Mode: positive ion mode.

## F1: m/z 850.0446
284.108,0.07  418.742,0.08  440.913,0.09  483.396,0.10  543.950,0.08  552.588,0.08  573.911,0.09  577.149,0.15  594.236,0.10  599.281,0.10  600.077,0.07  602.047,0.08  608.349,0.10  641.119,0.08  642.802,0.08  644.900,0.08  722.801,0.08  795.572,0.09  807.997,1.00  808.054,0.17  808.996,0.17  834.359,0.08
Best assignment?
Tentative composition C36H25KN7O10S3+. Confidence 0.57. Eluted at 66 s.
Fragment ions: 807.997 C33H19KN7O10S3+ (C3H6 lost)

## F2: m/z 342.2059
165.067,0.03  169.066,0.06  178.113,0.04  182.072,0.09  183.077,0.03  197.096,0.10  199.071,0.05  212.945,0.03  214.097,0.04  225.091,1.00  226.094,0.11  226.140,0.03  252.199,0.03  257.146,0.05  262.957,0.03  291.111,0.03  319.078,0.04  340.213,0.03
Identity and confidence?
Tentative composition C21H28NO3+. This scan alone may not settle the call. Confidence 0.90. Eluted at 218 s.
Fragment ions: 225.091 C15H13O2+; 197.096 C14H13O+

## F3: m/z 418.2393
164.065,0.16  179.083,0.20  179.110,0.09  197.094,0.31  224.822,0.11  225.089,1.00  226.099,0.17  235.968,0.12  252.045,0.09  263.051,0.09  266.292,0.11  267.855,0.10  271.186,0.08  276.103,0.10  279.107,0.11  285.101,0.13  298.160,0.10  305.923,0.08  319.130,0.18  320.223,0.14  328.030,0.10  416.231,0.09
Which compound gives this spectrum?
Tentative composition C27H32NO3+. This scan alone may not settle the call. Eluted at 263 s.

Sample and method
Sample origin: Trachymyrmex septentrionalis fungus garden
Acquired on: maXis
Extract: dichloromethane/methanol
Method: C18 reversed phase, ESI, maXis Q-TOF
Material: fungus garden
Project: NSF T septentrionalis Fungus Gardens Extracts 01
